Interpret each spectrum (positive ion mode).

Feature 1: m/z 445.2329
> 40 %: [137.060 [C8H9O2+] 72.081 [C4H10N+] 250.143 [C14H20NO3+ (loss of C10H13NO3)] 445.235 [C24H33N2O6+ precursor] 267.170 [C14H23N2O3+ (loss of C10H10O3)]]
10–40 %: [179.070 [C10H11O3+]]
≤ 10 %: [85.028 [C4H5O2+] 79.054 427.231 71.086 95.085 107.085 67.054]
What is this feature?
[M+H]+ of C24H32N2O6; best candidate, uncertain: JBIR-94, COc1cc(CCC(=O)NCCCCNC(=O)CCc2ccc(O)c(OC)c2)ccc1O. Estimated probability 0.67. Retention 4.9 min.
Chance of each structure for C24H32N2O6 [M+H]+: JBIR-94, COc1cc(CCC(=O)NCCCCNC(=O)CCc2ccc(O)c(OC)c2)ccc1O: 67% | something else: 33%

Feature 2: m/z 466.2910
> 40 %: [466.290 [C24H40N3O6+ precursor] 110.071 [C5H8N3+]]
10–40 %: [420.286 [C23H38N3O4+ (loss of CH2O2)] 156.077 [C6H10N3O2+]]
≤ 10 %: [55.054 [C4H7+] 95.060 [C5H7N2+] 67.054 [C5H7+] 83.060 [C4H7N2+] 81.070 [C6H9+] 81.033 [C5H5O+] 79.054 [C6H7+] 93.070 [C7H9+] 105.070 [C8H9+] 91.065]
What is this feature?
Ion formula probably C24H40N3O6+. Estimated probability 0.64. Retention 4.9 min.

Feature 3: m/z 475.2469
> 40 %: [85.028 [C4H5O2+] 475.247 [C22H39N2O7S+ precursor]]
10–40 %: [253.143 [C14H21O4+] 60.081 [C3H10N+] 81.070 [C6H9+] 122.027 [C3H8NO2S+] 84.081 [C5H10N+]]
≤ 10 %: [67.054 [C5H7+] 109.101 [C8H13+] 144.102 [C7H14NO2+] 130.086 [C6H12NO2+] 79.054 [C6H7+] 151.112 [C10H15O+] 123.117 [C9H15+]]
What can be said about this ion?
Ion formula probably C22H39N2O7S+. Estimated probability 0.79. Retention 4.9 min.

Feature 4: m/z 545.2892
> 40 %: [545.288 [C26H45N2O8S+ precursor] 85.028 [C4H5O2+]]
10–40 %: [122.027 [C3H8NO2S+] 60.081 [C3H10N+]]
≤ 10 %: [130.050 [C5H8NO3+] 81.070 [C6H9+] 144.102 [C7H14NO2+] 162.022 [C5H8NO3S+] 84.044 [C4H6NO+] 124.043 [C3H10NO2S+] 71.086 [C5H11+] 130.086 [C6H12NO2+] 164.037 [C5H10NO3S+] 87.044 [C4H7O2+]]
Annotation?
Ion formula probably C26H45N2O8S+. Another ion of the same compound would help confirm this. Estimated probability 0.61. Retention 4.9 min.

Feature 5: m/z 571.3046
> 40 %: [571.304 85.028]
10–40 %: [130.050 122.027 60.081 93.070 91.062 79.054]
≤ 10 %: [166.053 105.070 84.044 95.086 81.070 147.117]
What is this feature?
Candidate ion formulas, none certain: C28H47N2O8S+ (100% of fragment height). Low-mass fragments fit 147.117 C11H15+, 130.050 C5H8NO3+, 105.070 C8H9+, 95.086 C7H11+, 93.070 C7H9+, 85.028 C4H5O2+, 84.044 C4H6NO+, 81.070 C6H9+, 79.054 C6H7+, 60.081 C3H10N+. Possible markers: 85.028 (the acylcarnitine marker), 84.044 (glutamate or glutamine fragment). Retention 4.9 min.

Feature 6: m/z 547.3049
> 40 %: [547.304 [C26H47N2O8S+ precursor] 85.028 [C4H5O2+]]
10–40 %: [122.027 [C3H8NO2S+] 60.081 [C3H10N+] 205.159 [C14H21O+]]
≤ 10 %: [130.050 [C5H8NO3+] 71.049 [C4H7O+] 81.070 [C6H9+] 93.070 [C7H9+] 144.102 [C7H14NO2+] 79.054 [C6H7+] 164.038 [C5H10NO3S+] 99.044 [C5H7O2+] 95.085 [C7H11+]]
Best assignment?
C26H47N2O8S+; most likely C26H43NO8S as [M+NH4]+. No structure assigned. A better scan would help confirm this. Estimated probability 0.90. Retention 5.0 min.

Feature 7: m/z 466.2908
> 40 %: [466.291 [C24H40N3O6+ precursor] 110.071 [C5H8N3+]]
10–40 %: [87.044 [C4H7O2+] 420.284 [C23H38N3O4+ (loss of CH2O2)] 156.077 [C6H10N3O2+]]
≤ 10 %: [95.085 [C7H11+] 81.069 [C6H9+] 81.033 [C5H5O+] 83.060 [C4H7N2+] 55.054 [C4H7+] 93.070 [C7H9+] 79.054 [C6H7+] 67.054 [C5H7+] 91.054 [C7H7+]]
Best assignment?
Ion formula probably C24H40N3O6+. A better scan would help confirm this. Estimated probability 0.75. Retention 5.0 min.

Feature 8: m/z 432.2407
> 40 %: [293.211 [C18H29O3+ (loss of C3H9NO3S)] 118.086 [C5H12NO2+]]
10–40 %: [414.229 [C21H36NO5S+ (loss of H2O)] 55.054 [C4H7+] 81.070 [C6H9+] 211.132 [C12H19O3+] 67.054 [C5H7+] 93.070 [C7H9+] 120.065 [C4H10NO3+] 69.070 [C5H9+] 105.070 [C8H9+] 79.054 [C6H7+] 151.112 [C10H15O+] 74.060 [C3H8NO+]]
What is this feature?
Ion formula probably C21H38NO6S+. A better scan would help confirm this. Estimated probability 0.72. Retention 5.0 min.

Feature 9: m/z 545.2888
> 40 %: [545.287 [C26H45N2O8S+ precursor] 85.028 [C4H5O2+]]
10–40 %: [124.043 [C3H10NO2S+] 122.027 [C3H8NO2S+] 510.289 60.081 [C3H10N+] 144.102 [C7H14NO2+] 492.273 87.044 [C4H7O2+]]
≤ 10 %: [137.060 [C8H9O2+] 57.034 [C3H5O+] 67.054 [C5H7+] 84.081 [C5H10N+] 109.101 [C8H13+]]
Which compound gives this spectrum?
Ion formula probably C26H45N2O8S+. Another ion of the same compound would help confirm this. Estimated probability 0.76. Retention 5.1 min.

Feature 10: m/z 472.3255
> 40 %: [472.327 [C25H46NO7+ precursor] 85.028 [C4H5O2+]]
10–40 %: [60.081 [C3H10N+] 95.085 [C7H11+] 67.054 [C5H7+] 81.070 [C6H9+] 93.070 [C7H9+] 105.070 [C8H9+] 79.054 [C6H7+] 121.101 [C9H13+]]
≤ 10 %: [109.101 [C8H13+] 133.101 [C10H13+] 275.200 107.085 [C8H11+]]
What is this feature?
C25H46NO7+; most likely C25H45NO7 as [M+H]+. No structure assigned. Class: Fatty Acyls. Estimated probability 0.95. Retention 5.1 min.

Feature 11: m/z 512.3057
> 40 %: [124.043 [C3H10NO2S+] 85.028 [C4H5O2+] 335.237 [C24H31O+ (loss of C3H15NO5S)] 476.281 [C27H42NO4S+ (loss of 2 H2O)]]
10–40 %: [458.272 [C27H40NO3S+ (loss of 3 H2O)] 81.070 [C6H9+] 93.070 [C7H9+] 105.070 [C8H9+] 494.291 [C27H44NO5S+ (loss of H2O)] 353.247 [C24H33O2+ (loss of C3H13NO4S)] 107.085 [C8H11+] 157.101 [C12H13+] 91.054 [C7H7+] 119.085 [C9H11+]]
What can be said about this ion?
C27H46NO6S+; most likely C27H45NO6S as [M+H]+. No structure assigned. Estimated probability 0.84. Retention 5.1 min.
Chance of each structure for C27H45NO6S [M+H]+: CC(CCC(=O)NCCS(C)(=O)=O)C1CCC2C3C(O)CC4CC(O)CCC4(C)C3CC(=O)C12C (in silico): 13% | something else: 87%

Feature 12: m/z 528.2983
> 40 %: [124.043 [C3H10NO2S+]]
10–40 %: [492.278 [C27H42NO5S+ (loss of 2 H2O)] 474.263 [C24H42O7S+•] 510.286 [C27H44NO6S+ (loss of H2O)] 351.231 [C24H31O2+ (loss of C3H15NO5S)] 333.220 [C24H29O+ (loss of C3H17NO6S)] 93.070 [C7H9+] 107.086 [C8H11+] 171.116 [C13H15+] 119.085 [C9H11+] 105.070 [C8H9+] 305.226 209.132 [C16H17+] 157.101 [C12H13+]]
Best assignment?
C27H46NO7S+; most likely C27H45NO7S as [M+H]+. No structure assigned. Estimated probability 0.81. Retention 5.1 min.

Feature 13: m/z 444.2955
> 40 %: [444.295 [C23H42NO7+ precursor] 85.028 [C4H5O2+]]
10–40 %: [81.070 [C6H9+] 60.081 [C3H10N+] 84.081 [C5H10N+] 93.070 [C7H9+]]
≤ 10 %: [95.085 [C7H11+] 97.065 [C6H9O+] 79.054 [C6H7+] 67.054 [C5H7+] 91.060 105.070 [C8H9+] 57.034 [C3H5O+] 99.080 [C6H11O+]]
Which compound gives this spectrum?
Tentatively the lipid CAR 16:2;O3 (C23H41NO7, [M+H]+). Estimated probability 0.83. Retention 5.2 min.

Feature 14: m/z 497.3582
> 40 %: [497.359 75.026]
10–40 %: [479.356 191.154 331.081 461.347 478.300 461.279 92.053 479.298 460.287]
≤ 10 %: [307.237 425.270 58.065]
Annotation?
Ion formula probably C27H49N2O6+. A better scan would help confirm this. Some main peaks are unassigned, so the spectrum may be mixed. Retention 5.2 min.

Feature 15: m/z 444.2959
> 40 %: [444.295 [C23H42NO7+ precursor]]
10–40 %: [95.085 [C7H11+] 81.070 [C6H9+] 85.028 [C4H5O2+] 67.054 [C5H7+] 121.101 [C9H13+] 60.081 [C3H10N+] 84.081 [C5H10N+] 187.148 [C14H19+] 79.054 [C6H7+] 93.070 [C7H9+] 107.085 [C8H11+] 109.101 [C8H13+]]
≤ 10 %: [91.054 [C7H7+]]
What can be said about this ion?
Tentatively the lipid CAR 16:2;O3 (C23H41NO7, [M+H]+). Estimated probability 0.81. Retention 5.2 min.

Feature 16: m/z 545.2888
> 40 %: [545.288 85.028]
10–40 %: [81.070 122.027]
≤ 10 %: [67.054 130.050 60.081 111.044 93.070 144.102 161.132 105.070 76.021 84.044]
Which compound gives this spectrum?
Low-mass fragments fit 161.132 C12H17+, 144.102 C7H14NO2+, 130.050 C5H8NO3+, 111.044 C6H7O2+, 105.070 C8H9+, 93.070 C7H9+, 85.028 C4H5O2+, 84.044 C4H6NO+, 81.070 C6H9+, 67.054 C5H7+, 60.081 C3H10N+. Possible markers: 85.028 (the acylcarnitine marker). Retention 5.3 min.

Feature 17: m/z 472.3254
> 40 %: [472.327 [C25H46NO7+ precursor] 85.028 [C4H5O2+]]
10–40 %: [81.070 [C6H9+] 60.081 [C3H10N+] 109.101 [C8H13+] 67.054 [C5H7+] 79.054 [C6H7+] 93.070 [C7H9+]]
≤ 10 %: [95.085 [C7H11+] 107.085 [C8H11+] 69.070 [C5H9+] 133.101 [C10H13+] 293.211 [C18H29O3+ (loss of C7H17NO4)] 139.112 [C9H15O+]]
What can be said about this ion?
C25H46NO7+; most likely C25H45NO7 as [M+H]+. No structure assigned. Class: Fatty Acyls. Estimated probability 0.93. Retention 5.3 min.

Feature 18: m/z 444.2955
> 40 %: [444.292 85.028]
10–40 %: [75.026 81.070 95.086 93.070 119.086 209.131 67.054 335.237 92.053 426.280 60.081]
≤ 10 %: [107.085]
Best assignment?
Low-mass fragments fit 119.086 C9H11+, 107.085 C8H11+, 95.086 C7H11+, 93.070 C7H9+, 85.028 C4H5O2+, 81.070 C6H9+, 67.054 C5H7+, 60.081 C3H10N+. Possible markers: 85.028 (the acylcarnitine marker). Retention 5.3 min.

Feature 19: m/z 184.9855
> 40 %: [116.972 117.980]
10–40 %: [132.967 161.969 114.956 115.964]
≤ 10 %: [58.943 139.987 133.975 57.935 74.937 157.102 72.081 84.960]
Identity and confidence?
Reads as inorganic or metal-containing ion. Estimated probability 0.80. Retention 5.3 min.

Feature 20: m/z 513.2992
> 40 %: [85.028 [C4H5O2+] 513.297 [C26H45N2O6S+ precursor]]
10–40 %: [124.042 [C3H10NO2S+] 130.086 [C6H12NO2+] 81.070 [C6H9+] 119.086 [C9H11+] 91.054 [C7H7+] 105.070 [C8H9+] 93.070 [C7H9+] 84.081 [C5H10N+] 67.054 [C5H7+] 107.086 [C8H11+] 79.054 [C6H7+]]
≤ 10 %: [144.102 [C7H14NO2+]]
Annotation?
Ion formula probably C26H45N2O6S+. Another ion of the same compound would help confirm this. Estimated probability 0.84. Retention 5.4 min.

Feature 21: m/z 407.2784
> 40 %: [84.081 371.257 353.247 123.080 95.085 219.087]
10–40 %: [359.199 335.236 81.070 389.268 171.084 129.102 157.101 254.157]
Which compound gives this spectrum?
Mass differences fit H2O to 389.268, 2 H2O to 371.257, 3 H2O to 353.247. Low-mass fragments fit 157.101 C12H13+, 129.102 C6H13N2O+, 123.080 C8H11O+, 95.085 C7H11+, 84.081 C5H10N+, 81.070 C6H9+. Possible markers: 84.081 (lysine or pipecolate immonium). Retention 5.4 min.

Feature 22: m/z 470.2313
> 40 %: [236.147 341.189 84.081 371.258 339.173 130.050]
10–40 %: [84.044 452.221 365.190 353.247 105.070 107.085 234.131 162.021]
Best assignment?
Candidate ion formulas, none certain: C22H36N3O6S+ (95% of fragment height). Top candidate: [M+H]+ of C22H35N3O6S. Under C22H36N3O6S+: fragment formulas: 452.221 C22H34N3O5S+, 365.190 C19H29N2O3S+, 341.189 C17H29N2O3S+, 339.173 C17H27N2O3S+, 236.147 C14H22NS+, 234.131 C14H20NS+, 162.021 C5H8NO3S+, 130.050 C5H8NO3+, 107.085 C8H11+, 105.070 C8H9+, 84.081 C5H10N+, 84.044 C4H6NO+. Mass differences fit H2O to 452.221, C5H7NO3 to 341.189. Retention 5.4 min.

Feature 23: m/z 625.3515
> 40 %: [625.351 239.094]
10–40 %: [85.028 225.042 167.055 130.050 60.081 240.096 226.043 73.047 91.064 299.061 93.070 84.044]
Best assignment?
Low-mass fragments fit 130.050 C5H8NO3+, 93.070 C7H9+, 85.028 C4H5O2+, 84.044 C4H6NO+, 60.081 C3H10N+. Possible markers: 85.028 (the acylcarnitine marker), 84.044 (glutamate or glutamine fragment). Retention 5.4 min.

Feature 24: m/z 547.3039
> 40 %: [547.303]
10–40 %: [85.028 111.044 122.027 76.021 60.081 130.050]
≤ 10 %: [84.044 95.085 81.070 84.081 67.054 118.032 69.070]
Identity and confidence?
Candidate ion formulas, none certain: C26H47N2O8S+ (100% of fragment height). Under C26H47N2O8S+: fragments: 130.050 C5H8NO3+, 122.027 C3H8NO2S+, 118.032 C4H8NOS+, 111.044 C6H7O2+, 95.085 C7H11+, 85.028 C4H5O2+, 84.081 C5H10N+, 84.044 C4H6NO+, 81.070 C6H9+, 76.021 C2H6NS+, 69.070 C5H9+, 67.054 C5H7+, 60.081 C3H10N+. Retention 5.5 min.

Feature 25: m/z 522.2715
> 40 %: [389.268 371.257 353.247]
10–40 %: [95.085 [C7H11+] 119.085 [C9H11+] 277.215 [C18H29O2+] 81.070 [C6H9+] 105.070 [C8H9+] 107.085 [C8H11+] 93.070 [C7H9+] 67.054 [C5H7+] 157.101 [C12H13+] 79.054 [C6H7+] 133.101 [C10H13+]]
What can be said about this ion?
C24H44NO9S+; most likely C24H40O9S as [M+NH4]+. No structure assigned. Class: Steroids and steroid derivatives. Estimated probability 0.73. Retention 5.5 min.

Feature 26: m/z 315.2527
> 40 %: [203.128 [C10H19O4+ (loss of C8H16)] 139.112 [C9H15O+ (loss of C9H20O3)] 121.101 [C9H13+ (loss of C9H22O4)] 69.070 [C5H9+]]
10–40 %: [259.190 [C14H27O4+ (*OC(=O)CCCCCCCCC(=O)OCCCC)] 81.070 [C6H9+] 93.070 [C7H9+] 95.085 [C7H11+] 79.054 [C6H7+] 97.101 [C7H13+] 67.054 [C5H7+] 97.064 [C6H9O+] 279.231 [C18H31O2+ (loss of 2 H2O)] 55.054 [C4H7+]]
Which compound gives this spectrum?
Likely Dibutyl sebacate, CCCCOC(=O)CCCCCCCCC(=O)OCCCC (C18H34O4, [M+H]+). Estimated probability 0.90. Retention 5.5 min.
Chance of each structure for C18H34O4 [M+H]+: Dibutyl sebacate, CCCCOC(=O)CCCCCCCCC(=O)OCCCC: 90% | something else: 10%

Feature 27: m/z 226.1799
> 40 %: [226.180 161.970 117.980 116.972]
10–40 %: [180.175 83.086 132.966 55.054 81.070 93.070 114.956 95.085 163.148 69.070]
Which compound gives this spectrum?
Ion formula probably C13H24NO2+. Some main peaks are unassigned, so the spectrum may be mixed. Retention 5.5 min.

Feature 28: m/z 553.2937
> 40 %: [553.294 [C26H46N2NaO7S+ precursor] 85.028 [C4H5O2+]]
10–40 %: [60.081 [C3H10N+] 130.050 [C5H8NO3+] 79.054 [C6H7+] 84.044 [C4H6NO+] 117.070 [C9H9+]]
≤ 10 %: [93.070 [C7H9+] 131.086 [C10H11+] 67.054 [C5H7+] 105.070 [C8H9+] 144.102 [C7H14NO2+] 95.085 [C7H11+] 145.101 [C11H13+]]
Best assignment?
Ion formula probably C26H46N2NaO7S+. Another ion of the same compound would help confirm this. Estimated probability 0.89. Retention 5.5 min.

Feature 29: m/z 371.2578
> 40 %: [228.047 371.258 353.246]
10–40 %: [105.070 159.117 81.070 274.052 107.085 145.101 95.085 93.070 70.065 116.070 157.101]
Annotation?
Mass differences fit H2O to 353.246. Low-mass fragments fit 159.117 C12H15+, 157.101 C12H13+, 145.101 C11H13+, 116.070 C5H10NO2+, 107.085 C8H11+, 105.070 C8H9+, 95.085 C7H11+, 93.070 C7H9+, 81.070 C6H9+, 70.065 C4H8N+. Retention 5.5 min.

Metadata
Organism or sample type: Mus musculus
MS platform: Q Exactive
This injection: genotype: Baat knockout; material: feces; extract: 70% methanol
Project: BAAT knockout mouse metabolome
